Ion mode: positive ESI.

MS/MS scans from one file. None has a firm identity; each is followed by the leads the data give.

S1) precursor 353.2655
353.2662 330 precursor
327.3802 83
300.3161 86
195.1742 201 C13H23O+
195.1217 511
195.1042 121
194.1190 128
109.1012 203 C8H13+
97.1010 500 C7H13+
95.0852 585 C7H11+
92.9339 79
85.1013 101 C6H13+
83.0856 785 C6H11+
81.0698 999 C6H9+
79.0542 160 C6H7+
75.0260 92
71.0856 297 C5H11+
71.0367 84
70.9578 87
69.0701 646 C5H9+
67.0543 415 C5H7+
66.9255 93
57.0701 676 C4H9+
55.0546 337 C4H7+
Tentative composition C19H38NaO4+.

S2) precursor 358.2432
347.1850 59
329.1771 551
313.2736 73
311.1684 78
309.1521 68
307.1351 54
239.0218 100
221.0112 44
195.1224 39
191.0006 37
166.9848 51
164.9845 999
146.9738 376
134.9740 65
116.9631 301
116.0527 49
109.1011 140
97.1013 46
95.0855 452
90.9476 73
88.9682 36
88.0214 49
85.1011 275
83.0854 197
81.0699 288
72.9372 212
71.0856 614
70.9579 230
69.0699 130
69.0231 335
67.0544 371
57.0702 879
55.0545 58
Fragments with one fitting formula: 109.1011 C8H13+, 95.0855 C7H11+, 85.1011 C6H13+, 83.0854 C6H11+, 81.0699 C6H9+, 71.0856 C5H11+, 69.0699 C5H9+, 67.0544 C5H7+, 57.0702 C4H9+, 55.0545 C4H7+. Formula: undetermined. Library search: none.

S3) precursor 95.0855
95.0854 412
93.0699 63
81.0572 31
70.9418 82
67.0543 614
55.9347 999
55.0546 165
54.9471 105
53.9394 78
The ion is C7H11+.

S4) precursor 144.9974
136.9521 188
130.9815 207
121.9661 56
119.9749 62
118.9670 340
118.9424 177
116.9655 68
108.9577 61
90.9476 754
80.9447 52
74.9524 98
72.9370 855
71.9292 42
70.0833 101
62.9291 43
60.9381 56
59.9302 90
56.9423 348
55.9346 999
Likely inorganic or metal-containing ion.

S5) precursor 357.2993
339.2876 52
265.2515 75 C18H33O+ (loss of C3H8O3)
247.2413 238 C18H31+
195.1745 87 C13H23O+
165.1639 32
163.1478 88 C12H19+
149.1326 258 C11H17+
135.1169 536 C10H15+
123.1165 100 C9H15+
121.1011 775 C9H13+
111.1169 118 C8H15+
111.0802 97 C7H11O+
109.1012 348 C8H13+
107.0855 404 C8H11+
97.1012 322 C7H13+
97.0648 337 C6H9O+
95.0855 786 C7H11+
95.0491 79 C6H7O+
93.0699 647 C7H9+
91.0541 135 C7H7+
85.1012 125 C6H13+
83.0855 603 C6H11+
81.0699 912 C6H9+
79.0542 711 C6H7+
71.0856 226 C5H11+
69.0700 999 C5H9+
67.0544 975 C5H7+
57.0702 383 C4H9+
57.0338 123 C3H5O+
55.0546 649 C4H7+
A weak lead: MG 18:1, C21H40O4, [M+H]+.

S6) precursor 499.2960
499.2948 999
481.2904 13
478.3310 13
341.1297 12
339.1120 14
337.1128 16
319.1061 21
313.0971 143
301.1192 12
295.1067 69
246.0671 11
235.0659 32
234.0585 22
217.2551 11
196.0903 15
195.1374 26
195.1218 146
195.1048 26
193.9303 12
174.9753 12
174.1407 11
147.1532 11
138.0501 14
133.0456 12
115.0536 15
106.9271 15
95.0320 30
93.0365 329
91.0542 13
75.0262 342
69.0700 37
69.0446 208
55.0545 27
Fragments with one fitting formula: 69.0700 C5H9+, 69.0446 C3H5N2+, 55.0545 C4H7+. Formula: undetermined. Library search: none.

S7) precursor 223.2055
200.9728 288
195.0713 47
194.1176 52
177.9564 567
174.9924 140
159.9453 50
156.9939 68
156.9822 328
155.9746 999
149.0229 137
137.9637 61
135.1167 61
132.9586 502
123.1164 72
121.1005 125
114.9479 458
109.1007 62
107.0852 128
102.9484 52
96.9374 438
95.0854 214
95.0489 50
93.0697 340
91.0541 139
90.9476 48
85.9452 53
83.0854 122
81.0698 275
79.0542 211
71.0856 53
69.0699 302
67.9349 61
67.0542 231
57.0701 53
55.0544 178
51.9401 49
Ion C15H27O+, likely [M+H]+ of C15H26O; structure open. Much of the strong signal is not assigned to this ion.

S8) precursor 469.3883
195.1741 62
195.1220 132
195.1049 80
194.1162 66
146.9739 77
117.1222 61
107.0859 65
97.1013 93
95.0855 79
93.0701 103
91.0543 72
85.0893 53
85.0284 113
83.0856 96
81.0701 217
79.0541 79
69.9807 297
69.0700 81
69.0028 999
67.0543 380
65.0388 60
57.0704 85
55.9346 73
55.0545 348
Fragments with one fitting formula: 107.0859 C8H11+, 97.1013 C7H13+, 95.0855 C7H11+, 93.0701 C7H9+, 91.0543 C7H7+, 85.0284 C4H5O2+, 83.0856 C6H11+, 81.0701 C6H9+, 79.0541 C6H7+, 69.0700 C5H9+, 67.0543 C5H7+, 65.0388 C5H5+, 57.0704 C4H9+, 55.0545 C4H7+. Formula: undetermined. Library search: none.

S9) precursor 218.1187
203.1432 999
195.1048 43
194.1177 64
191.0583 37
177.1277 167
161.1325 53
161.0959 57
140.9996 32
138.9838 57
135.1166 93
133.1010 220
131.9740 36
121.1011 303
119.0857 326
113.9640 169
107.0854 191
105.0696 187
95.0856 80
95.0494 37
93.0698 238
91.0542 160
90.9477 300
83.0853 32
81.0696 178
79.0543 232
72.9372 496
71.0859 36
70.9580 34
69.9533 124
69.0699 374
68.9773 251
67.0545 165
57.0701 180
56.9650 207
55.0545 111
Fragments with one fitting formula: 135.1166 C10H15+, 133.1010 C10H13+, 121.1011 C9H13+, 119.0857 C9H11+, 107.0854 C8H11+, 105.0696 C8H9+, 95.0856 C7H11+, 93.0698 C7H9+, 91.0542 C7H7+, 81.0696 C6H9+, 79.0543 C6H7+, 69.0699 C5H9+, 67.0545 C5H7+, 57.0701 C4H9+, 55.0545 C4H7+. Formula: undetermined. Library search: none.

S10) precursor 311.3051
268.2996 999 C18H38N+ (loss of HNCO)
195.1215 47
195.1031 32
193.9312 31
97.1009 139 C7H13+
95.0854 38
85.1012 71 C6H13+
83.0856 300 C6H11+
81.0697 43 C6H9+
73.0285 39
71.0855 205 C5H11+
69.0699 394 C5H9+
67.0545 86 C5H7+
57.0703 404 C4H9+
55.0546 332 C4H7+
Ion C19H39N2O+, likely [M+H]+ of C19H38N2O; structure open.
Chance of each structure for C19H38N2O [M+H]+: [(Z)-octadec-9-enyl]urea, CCCCCCCCC=CCCCCCCCCNC(N)=O (0.52); not listed (0.48)

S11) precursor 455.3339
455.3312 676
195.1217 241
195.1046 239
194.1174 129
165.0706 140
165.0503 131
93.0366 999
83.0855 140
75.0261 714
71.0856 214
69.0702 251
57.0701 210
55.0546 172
Fragments with one fitting formula: 83.0855 C6H11+, 71.0856 C5H11+, 69.0702 C5H9+, 57.0701 C4H9+, 55.0546 C4H7+. Formula candidates: C30H47OS+ 0.09. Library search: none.

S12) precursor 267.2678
195.1224 64
123.1168 119 C9H15+
113.9637 106
111.1169 55 C8H15+
109.1011 586 C8H13+
97.1011 318 C7H13+
95.0855 999 C7H11+
93.0366 399
85.1012 73 C6H13+
83.0856 574 C6H11+
81.0699 884 C6H9+
79.0543 99 C6H7+
79.0209 245
77.0418 941
75.0262 422
71.0856 240 C5H11+
71.0491 206 C4H7O+
70.9670 53
69.0699 689 C5H9+
67.0543 662 C5H7+
61.0106 309
59.0314 643
57.0701 439 C4H9+
55.0545 493 C4H7+
Tentative composition C18H35O+. This spectrum alone may not be enough to confirm it.

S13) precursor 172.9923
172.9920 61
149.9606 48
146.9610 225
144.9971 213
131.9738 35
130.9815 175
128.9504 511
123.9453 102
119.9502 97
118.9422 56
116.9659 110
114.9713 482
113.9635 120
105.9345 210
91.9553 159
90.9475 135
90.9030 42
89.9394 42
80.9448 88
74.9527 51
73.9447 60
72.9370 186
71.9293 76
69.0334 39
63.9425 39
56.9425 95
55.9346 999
Likely inorganic or metal-containing ion.

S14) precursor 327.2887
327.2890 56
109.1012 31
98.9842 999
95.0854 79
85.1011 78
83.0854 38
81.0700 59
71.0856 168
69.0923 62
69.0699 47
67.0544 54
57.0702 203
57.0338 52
Tentative composition C20H39O3+. Much of the strong signal is not assigned to this ion.

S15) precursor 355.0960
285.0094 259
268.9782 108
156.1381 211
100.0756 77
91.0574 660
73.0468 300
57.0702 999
Fragments with one fitting formula: 100.0756 C5H10NO+, 57.0702 C4H9+. Formula: undetermined. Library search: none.

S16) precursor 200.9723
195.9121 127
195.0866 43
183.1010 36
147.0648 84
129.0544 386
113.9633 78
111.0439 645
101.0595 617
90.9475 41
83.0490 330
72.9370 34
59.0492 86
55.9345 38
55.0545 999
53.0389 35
Formula: undetermined. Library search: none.
